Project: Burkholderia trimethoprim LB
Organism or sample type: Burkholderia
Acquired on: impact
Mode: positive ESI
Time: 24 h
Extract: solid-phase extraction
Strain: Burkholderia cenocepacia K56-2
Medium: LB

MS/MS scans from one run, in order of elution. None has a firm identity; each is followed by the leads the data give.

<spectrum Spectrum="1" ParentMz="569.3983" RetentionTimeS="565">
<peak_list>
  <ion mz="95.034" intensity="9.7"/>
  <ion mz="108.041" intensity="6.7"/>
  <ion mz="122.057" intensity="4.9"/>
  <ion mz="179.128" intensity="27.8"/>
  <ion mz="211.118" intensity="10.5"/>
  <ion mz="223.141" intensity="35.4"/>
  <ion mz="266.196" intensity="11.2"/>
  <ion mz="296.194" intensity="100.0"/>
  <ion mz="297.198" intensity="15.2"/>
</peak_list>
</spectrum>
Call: Fragment formulas: 296.194 C13H27N3NaO3+, 223.141 C10H20N2NaO2+, 179.128 C8H19O4+, 95.034 C2H7O4+. Ion formula probably C26H54N6NaO6+. Estimated probability 0.76.

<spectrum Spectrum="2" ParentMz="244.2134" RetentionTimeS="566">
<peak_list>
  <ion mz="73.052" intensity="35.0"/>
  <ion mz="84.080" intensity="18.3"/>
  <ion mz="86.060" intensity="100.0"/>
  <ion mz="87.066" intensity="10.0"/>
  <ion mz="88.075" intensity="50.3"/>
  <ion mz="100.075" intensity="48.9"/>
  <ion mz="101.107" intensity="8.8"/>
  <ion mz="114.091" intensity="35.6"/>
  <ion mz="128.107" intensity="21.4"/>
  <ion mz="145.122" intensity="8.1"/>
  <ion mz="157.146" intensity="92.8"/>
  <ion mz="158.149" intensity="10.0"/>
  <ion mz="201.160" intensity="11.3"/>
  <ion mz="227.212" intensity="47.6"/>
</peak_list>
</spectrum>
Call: By mass alone: 101.107 C5H13N2+. Formula: undetermined. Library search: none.

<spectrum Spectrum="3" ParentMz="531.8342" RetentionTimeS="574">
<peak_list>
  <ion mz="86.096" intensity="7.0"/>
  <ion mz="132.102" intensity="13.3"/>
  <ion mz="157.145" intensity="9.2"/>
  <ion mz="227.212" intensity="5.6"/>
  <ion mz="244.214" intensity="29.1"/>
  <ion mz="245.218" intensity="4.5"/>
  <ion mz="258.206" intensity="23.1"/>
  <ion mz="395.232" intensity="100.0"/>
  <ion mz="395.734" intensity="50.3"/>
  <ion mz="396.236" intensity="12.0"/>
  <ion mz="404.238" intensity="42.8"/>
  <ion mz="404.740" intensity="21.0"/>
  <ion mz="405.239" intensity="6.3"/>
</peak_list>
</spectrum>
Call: By mass alone: 132.102 C6H14NO2+, 86.096 C5H12N+. Formula: undetermined. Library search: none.

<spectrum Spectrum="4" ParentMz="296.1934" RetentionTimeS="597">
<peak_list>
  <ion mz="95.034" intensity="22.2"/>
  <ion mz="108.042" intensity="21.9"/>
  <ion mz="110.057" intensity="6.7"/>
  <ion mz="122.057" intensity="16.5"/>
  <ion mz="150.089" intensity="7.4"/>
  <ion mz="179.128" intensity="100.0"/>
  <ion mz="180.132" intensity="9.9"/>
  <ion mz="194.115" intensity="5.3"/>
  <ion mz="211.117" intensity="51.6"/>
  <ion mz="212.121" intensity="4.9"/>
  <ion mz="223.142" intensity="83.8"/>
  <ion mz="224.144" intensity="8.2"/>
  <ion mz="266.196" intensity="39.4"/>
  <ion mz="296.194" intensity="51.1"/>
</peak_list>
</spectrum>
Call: [M+Na]+ of C13H27N3O3, probably Fragin, CCCCCCCC(=O)NCC(C(C)C)[N+]([O-])=NO. This ion alone may not settle the call. Estimated probability 0.77.

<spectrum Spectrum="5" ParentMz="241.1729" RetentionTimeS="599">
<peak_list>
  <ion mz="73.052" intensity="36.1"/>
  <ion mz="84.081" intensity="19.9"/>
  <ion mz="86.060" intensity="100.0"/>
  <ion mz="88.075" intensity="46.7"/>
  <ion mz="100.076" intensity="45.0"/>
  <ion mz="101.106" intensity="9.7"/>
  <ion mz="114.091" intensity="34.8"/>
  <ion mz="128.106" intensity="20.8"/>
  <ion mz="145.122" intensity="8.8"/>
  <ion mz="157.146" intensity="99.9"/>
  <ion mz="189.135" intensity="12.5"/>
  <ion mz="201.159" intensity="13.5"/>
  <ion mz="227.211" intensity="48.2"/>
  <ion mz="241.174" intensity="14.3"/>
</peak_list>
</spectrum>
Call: By mass alone: 101.106 C5H13N2+, 84.081 C5H10N+. Formula: undetermined. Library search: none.

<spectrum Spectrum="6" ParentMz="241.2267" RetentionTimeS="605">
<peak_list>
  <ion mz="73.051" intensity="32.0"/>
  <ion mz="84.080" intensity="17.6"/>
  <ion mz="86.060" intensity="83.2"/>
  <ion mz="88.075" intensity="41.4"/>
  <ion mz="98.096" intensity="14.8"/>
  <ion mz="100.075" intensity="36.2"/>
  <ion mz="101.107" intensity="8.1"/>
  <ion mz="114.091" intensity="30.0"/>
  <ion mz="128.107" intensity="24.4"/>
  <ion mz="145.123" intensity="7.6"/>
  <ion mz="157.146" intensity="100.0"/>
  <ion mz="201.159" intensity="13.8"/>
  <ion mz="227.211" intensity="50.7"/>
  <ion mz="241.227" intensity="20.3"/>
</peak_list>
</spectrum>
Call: Ion formula probably C14H29N2O+. Estimated probability 0.78.

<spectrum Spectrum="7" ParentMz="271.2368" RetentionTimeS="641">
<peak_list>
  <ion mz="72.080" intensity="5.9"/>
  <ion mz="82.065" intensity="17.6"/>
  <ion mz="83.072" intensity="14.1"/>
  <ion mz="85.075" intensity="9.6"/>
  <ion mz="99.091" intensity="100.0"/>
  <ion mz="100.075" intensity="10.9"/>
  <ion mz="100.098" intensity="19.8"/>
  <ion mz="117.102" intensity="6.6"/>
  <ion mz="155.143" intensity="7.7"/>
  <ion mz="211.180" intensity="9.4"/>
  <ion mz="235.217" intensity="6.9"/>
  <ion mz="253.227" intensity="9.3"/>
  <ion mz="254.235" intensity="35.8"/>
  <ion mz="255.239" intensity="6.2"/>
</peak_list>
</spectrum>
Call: Ion C15H31N2O2+, likely [M+H]+ of C15H30N2O2; structure open. Estimated probability 0.76.

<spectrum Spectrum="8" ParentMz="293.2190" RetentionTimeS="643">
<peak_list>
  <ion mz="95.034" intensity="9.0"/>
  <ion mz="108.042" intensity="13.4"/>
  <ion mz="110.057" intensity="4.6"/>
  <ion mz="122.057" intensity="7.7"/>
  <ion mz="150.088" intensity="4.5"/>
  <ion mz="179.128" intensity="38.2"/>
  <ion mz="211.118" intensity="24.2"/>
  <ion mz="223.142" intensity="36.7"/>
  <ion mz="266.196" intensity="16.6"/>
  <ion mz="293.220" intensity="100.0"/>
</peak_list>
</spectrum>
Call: Ion C15H30N2NaO2+, likely [M+Na]+ of C15H30N2O2; structure open. This ion alone may not settle the call. Estimated probability 0.71.

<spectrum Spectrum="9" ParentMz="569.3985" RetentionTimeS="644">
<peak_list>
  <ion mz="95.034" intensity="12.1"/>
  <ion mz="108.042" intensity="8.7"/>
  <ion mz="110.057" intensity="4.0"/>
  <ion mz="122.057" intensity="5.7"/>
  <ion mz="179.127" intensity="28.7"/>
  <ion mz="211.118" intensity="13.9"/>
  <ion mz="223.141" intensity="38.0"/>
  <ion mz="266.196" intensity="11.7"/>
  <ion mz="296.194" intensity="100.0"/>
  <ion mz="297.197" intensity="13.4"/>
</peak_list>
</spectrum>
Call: Main product ions: 296.194 C13H27N3NaO3+, 223.141 C10H20N2NaO2+, 179.127 C8H19O4+, 108.042 C4H7NNaO+. Ion formula probably C26H54N6NaO6+. Estimated probability 0.76.

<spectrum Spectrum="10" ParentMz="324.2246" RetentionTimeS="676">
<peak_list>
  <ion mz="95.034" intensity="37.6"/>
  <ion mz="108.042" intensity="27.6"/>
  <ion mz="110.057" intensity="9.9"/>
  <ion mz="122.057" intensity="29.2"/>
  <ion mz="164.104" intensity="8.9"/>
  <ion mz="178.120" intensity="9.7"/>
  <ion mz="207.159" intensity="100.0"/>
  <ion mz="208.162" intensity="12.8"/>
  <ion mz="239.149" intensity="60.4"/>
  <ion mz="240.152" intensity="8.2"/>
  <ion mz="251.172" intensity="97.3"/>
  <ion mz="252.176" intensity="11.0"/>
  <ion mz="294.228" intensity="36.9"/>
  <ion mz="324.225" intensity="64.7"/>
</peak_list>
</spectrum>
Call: Ion C15H31N3NaO3+, likely [M+Na]+ of C15H31N3O3; structure open. This ion alone may not settle the call. Estimated probability 0.82.

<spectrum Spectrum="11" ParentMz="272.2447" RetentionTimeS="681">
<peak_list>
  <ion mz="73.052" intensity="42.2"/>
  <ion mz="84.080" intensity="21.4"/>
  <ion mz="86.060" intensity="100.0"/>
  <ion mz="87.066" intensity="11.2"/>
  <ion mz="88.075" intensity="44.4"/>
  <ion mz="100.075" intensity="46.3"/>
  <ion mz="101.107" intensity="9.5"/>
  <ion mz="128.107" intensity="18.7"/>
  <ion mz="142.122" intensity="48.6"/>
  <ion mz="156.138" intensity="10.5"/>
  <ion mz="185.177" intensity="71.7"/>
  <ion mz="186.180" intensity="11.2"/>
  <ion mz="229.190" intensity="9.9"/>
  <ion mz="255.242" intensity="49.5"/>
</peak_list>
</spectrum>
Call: By mass alone: 101.107 C5H13N2+. Formula: undetermined. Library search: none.

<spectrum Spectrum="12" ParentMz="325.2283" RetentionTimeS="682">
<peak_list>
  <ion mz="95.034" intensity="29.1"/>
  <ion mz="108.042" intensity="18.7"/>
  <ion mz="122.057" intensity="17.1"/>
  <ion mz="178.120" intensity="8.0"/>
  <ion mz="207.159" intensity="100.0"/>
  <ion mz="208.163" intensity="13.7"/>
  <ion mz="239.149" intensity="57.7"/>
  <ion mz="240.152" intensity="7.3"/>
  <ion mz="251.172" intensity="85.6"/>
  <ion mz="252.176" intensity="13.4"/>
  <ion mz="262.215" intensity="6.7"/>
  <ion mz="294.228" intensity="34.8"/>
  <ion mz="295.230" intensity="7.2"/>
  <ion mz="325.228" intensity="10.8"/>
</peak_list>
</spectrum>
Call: Ion formula probably C21H34K+. This ion alone may not settle the call. Some main peaks are unassigned, so the spectrum may be mixed.

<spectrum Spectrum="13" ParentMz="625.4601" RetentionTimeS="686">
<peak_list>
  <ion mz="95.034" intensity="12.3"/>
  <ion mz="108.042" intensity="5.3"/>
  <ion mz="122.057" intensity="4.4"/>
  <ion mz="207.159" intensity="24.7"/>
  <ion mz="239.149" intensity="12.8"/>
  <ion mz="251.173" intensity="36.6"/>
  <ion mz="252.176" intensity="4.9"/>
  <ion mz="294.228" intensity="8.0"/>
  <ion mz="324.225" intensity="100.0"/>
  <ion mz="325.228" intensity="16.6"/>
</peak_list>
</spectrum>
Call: Peaks explained: 324.225 C15H31N3NaO3+, 251.173 C12H24N2NaO2+. Ion formula probably C30H62N6NaO6+. Estimated probability 0.80.

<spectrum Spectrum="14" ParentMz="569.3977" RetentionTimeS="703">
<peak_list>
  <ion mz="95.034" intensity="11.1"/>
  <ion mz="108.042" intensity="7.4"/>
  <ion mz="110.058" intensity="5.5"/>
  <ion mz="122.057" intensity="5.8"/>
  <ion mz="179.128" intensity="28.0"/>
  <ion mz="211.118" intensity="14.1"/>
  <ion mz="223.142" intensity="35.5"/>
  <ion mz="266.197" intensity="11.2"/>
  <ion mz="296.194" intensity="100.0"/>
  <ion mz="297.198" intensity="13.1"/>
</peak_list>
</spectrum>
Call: Main product ions: 296.194 C13H27N3NaO3+, 223.142 C10H20N2NaO2+, 179.128 C8H19O4+. Ion formula probably C26H54N6NaO6+. Estimated probability 0.76.

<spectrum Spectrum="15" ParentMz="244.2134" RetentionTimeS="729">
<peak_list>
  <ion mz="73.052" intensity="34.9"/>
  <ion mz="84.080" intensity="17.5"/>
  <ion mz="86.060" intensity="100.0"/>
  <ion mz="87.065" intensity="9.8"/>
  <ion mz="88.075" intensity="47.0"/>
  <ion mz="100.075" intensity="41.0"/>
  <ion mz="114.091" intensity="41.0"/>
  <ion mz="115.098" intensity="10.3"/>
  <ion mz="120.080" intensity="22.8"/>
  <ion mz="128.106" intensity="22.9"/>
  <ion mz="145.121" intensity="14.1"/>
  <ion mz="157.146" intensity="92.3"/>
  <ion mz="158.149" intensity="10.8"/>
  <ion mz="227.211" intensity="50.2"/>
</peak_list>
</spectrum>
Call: Formula: undetermined. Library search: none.

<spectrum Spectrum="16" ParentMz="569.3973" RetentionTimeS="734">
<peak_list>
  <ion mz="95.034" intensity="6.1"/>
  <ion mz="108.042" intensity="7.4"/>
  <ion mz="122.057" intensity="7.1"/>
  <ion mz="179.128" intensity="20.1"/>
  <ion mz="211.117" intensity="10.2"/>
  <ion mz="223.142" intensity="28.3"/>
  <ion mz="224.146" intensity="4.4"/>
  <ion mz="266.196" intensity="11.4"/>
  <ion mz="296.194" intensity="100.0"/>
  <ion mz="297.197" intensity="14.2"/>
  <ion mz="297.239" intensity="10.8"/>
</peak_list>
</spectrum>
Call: Main product ions: 296.194 C13H27N3NaO3+, 223.142 C10H20N2NaO2+, 179.128 C8H19O4+. Ion formula probably C26H54N6NaO6+. Estimated probability 0.76.

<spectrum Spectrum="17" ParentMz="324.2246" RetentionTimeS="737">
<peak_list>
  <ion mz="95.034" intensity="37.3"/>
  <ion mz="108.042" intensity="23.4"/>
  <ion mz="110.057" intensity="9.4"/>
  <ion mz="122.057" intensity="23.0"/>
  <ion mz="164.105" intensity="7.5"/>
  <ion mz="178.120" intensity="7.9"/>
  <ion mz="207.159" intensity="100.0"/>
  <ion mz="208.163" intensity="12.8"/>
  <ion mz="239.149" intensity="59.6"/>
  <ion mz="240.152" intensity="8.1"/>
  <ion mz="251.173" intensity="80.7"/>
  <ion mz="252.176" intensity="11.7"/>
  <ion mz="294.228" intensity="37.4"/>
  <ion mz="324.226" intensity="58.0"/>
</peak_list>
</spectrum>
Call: Ion C15H31N3NaO3+, likely [M+Na]+ of C15H31N3O3; structure open. This ion alone may not settle the call. Estimated probability 0.77.

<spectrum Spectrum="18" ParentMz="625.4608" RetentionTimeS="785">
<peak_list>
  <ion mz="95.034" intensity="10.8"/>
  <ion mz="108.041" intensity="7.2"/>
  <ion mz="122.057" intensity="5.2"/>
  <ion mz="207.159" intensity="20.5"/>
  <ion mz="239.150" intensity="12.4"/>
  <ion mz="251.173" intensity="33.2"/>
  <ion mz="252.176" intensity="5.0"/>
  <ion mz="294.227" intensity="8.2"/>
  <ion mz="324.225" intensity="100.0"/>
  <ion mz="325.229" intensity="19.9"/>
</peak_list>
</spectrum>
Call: Peaks explained: 324.225 C15H31N3NaO3+, 251.173 C12H24N2NaO2+, 239.150 C11H19N4O2+, 95.034 C2H7O4+. Ion formula probably C30H62N6NaO6+. Estimated probability 0.80.

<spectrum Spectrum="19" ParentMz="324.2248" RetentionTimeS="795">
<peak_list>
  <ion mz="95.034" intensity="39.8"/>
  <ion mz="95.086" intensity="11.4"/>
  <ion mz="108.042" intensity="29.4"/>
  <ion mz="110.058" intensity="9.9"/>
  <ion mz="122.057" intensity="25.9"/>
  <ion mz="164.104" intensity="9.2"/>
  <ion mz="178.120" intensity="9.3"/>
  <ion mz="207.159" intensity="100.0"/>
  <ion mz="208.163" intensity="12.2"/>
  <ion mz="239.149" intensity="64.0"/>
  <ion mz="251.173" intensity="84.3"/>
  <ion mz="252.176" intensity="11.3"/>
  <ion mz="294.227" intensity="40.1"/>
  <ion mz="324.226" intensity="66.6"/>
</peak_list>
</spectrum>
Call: Ion C15H31N3NaO3+, likely [M+Na]+ of C15H31N3O3; structure open. This ion alone may not settle the call. Estimated probability 0.77.

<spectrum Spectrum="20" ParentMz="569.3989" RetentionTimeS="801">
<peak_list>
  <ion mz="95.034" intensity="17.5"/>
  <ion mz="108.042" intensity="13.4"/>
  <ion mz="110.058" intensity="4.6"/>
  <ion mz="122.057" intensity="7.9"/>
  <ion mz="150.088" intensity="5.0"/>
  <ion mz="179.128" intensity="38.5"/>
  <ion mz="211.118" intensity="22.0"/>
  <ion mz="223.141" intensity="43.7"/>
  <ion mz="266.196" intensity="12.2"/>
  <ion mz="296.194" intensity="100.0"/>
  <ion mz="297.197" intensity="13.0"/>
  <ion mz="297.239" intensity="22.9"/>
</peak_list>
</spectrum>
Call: Peaks explained: 296.194 C13H27N3NaO3+, 223.141 C10H20N2NaO2+, 150.088 C7H13NNaO+, 122.057 C5H9NNaO+, 108.042 C4H7NNaO+, 95.034 C2H7O4+. Ion formula probably C26H54N6NaO6+. Estimated probability 0.76.

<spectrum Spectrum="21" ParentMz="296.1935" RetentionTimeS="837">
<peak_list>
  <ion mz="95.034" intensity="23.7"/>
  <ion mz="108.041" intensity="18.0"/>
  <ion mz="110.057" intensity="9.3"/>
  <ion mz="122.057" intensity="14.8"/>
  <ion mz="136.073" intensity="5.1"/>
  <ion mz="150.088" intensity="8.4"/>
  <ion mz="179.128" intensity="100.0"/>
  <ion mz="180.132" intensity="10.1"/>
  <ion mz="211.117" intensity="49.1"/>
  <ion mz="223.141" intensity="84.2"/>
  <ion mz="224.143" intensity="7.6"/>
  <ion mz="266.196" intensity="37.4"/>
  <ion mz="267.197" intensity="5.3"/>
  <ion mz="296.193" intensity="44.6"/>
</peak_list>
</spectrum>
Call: Tentatively Fragin, CCCCCCCC(=O)NCC(C(C)C)[N+]([O-])=NO or a related isomer (C13H27N3O3, [M+Na]+). This ion alone may not settle the call. Estimated probability 0.53.

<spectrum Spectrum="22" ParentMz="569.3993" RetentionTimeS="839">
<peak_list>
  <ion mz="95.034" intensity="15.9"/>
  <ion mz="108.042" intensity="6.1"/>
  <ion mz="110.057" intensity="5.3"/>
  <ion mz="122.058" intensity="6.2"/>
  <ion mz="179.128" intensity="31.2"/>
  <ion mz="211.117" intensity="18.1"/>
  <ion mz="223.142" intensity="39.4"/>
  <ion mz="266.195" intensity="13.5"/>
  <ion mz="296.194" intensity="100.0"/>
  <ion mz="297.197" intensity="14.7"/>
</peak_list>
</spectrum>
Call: Fragment formulas: 296.194 C13H27N3NaO3+, 223.142 C10H20N2NaO2+, 179.128 C8H19O4+, 95.034 C2H7O4+. Ion formula probably C26H54N6NaO6+. Estimated probability 0.76.

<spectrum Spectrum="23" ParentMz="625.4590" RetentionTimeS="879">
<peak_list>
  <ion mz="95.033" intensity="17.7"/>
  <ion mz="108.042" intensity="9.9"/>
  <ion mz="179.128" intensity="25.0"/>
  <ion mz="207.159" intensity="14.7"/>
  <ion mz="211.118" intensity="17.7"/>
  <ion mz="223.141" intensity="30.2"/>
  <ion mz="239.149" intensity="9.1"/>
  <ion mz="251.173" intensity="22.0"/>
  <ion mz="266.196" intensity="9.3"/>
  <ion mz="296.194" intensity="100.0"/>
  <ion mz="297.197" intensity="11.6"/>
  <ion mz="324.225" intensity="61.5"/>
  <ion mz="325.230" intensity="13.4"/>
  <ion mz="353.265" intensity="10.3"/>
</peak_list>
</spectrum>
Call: Ion formula probably C30H62N6NaO6+. A better scan would help confirm this. Estimated probability 0.58.

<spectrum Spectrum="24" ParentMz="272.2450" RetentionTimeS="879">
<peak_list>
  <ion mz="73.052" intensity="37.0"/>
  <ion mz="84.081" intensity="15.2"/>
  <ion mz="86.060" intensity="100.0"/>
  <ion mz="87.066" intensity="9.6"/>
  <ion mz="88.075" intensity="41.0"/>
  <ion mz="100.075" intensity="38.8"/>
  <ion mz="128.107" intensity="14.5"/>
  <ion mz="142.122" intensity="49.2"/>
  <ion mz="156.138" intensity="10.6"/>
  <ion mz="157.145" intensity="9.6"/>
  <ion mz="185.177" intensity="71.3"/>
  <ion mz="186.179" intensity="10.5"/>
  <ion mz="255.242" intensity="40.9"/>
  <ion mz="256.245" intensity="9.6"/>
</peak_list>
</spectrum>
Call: Formula: undetermined. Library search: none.

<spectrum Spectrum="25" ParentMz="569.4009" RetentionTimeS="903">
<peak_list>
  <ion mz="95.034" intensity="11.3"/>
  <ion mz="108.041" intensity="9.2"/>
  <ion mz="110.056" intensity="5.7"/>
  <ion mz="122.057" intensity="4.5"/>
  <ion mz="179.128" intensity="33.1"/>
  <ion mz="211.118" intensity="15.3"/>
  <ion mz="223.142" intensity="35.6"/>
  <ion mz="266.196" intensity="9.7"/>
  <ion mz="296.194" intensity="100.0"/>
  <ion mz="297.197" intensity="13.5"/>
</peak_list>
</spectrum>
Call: Ion formula probably C26H54N6NaO6+. Estimated probability 0.76.

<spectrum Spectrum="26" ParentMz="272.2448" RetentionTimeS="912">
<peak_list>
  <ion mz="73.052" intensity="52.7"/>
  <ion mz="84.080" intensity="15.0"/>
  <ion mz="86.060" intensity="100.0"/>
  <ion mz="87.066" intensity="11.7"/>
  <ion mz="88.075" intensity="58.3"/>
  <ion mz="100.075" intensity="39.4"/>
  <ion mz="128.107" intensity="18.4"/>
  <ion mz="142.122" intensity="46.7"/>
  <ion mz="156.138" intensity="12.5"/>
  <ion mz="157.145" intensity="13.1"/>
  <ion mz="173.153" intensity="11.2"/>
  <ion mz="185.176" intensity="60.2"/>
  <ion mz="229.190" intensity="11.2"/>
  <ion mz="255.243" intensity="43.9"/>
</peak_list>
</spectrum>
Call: Formula: undetermined. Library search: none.

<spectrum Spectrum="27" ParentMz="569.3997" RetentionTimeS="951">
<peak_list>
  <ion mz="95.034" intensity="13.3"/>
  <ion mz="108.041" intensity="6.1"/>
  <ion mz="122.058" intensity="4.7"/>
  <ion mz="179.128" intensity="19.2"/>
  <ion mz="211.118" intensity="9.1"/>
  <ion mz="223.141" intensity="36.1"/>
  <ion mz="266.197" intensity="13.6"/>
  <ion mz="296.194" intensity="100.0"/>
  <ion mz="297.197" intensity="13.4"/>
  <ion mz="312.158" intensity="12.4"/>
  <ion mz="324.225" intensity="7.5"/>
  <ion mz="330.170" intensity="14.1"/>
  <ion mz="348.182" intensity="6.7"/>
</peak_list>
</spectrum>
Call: Fragments: 312.158 C19H22NO3+, 296.194 C13H27N3NaO3+, 223.141 C10H20N2NaO2+, 95.034 C2H7O4+. Ion formula probably C26H54N6NaO6+. Estimated probability 0.76.

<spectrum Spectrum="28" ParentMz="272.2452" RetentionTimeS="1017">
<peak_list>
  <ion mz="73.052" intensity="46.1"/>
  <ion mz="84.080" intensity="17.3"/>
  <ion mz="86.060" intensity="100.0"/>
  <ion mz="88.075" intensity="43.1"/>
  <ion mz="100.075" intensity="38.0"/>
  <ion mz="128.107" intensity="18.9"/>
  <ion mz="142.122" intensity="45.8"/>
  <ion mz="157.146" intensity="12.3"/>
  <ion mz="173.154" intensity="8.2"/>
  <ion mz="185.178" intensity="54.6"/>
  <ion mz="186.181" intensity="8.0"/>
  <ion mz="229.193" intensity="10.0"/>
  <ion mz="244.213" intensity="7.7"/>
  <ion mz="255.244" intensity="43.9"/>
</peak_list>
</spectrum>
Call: Formula: undetermined. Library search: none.

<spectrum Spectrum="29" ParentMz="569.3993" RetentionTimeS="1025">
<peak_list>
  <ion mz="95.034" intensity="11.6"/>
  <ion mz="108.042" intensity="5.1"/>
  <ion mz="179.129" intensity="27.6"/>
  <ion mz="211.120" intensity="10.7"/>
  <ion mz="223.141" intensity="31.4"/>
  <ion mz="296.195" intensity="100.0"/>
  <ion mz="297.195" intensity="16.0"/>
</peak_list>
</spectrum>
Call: Fragments: 223.141 C10H20N2NaO2+, 179.129 C9H15N4+, 108.042 C4H7NNaO+. Ion formula probably C26H54N6NaO6+. Estimated probability 0.76.

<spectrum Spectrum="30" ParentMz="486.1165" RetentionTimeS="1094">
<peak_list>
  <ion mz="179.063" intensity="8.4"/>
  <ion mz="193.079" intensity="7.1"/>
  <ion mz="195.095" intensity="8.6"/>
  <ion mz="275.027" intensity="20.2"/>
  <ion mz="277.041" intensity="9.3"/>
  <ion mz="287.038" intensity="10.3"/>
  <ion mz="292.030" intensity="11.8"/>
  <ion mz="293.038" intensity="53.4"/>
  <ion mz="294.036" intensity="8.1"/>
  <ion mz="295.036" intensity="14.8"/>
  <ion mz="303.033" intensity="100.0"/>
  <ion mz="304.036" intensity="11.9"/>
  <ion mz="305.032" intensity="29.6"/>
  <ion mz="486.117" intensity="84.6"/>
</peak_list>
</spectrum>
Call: Ranked ion formulas (unconfirmed): C19H24N3O10S+ 0.21. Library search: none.

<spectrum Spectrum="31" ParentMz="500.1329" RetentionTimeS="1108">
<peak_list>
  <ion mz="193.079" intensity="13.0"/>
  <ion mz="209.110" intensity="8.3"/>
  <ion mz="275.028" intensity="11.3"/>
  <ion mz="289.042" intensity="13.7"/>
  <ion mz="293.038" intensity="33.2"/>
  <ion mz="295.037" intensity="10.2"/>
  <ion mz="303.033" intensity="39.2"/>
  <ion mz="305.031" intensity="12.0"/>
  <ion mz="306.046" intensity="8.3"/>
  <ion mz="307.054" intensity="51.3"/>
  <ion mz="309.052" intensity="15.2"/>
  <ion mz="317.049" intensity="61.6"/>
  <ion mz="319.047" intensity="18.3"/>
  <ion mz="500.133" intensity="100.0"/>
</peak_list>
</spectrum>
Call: Ranked ion formulas (unconfirmed): C20H26N3O10S+ 0.11. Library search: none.
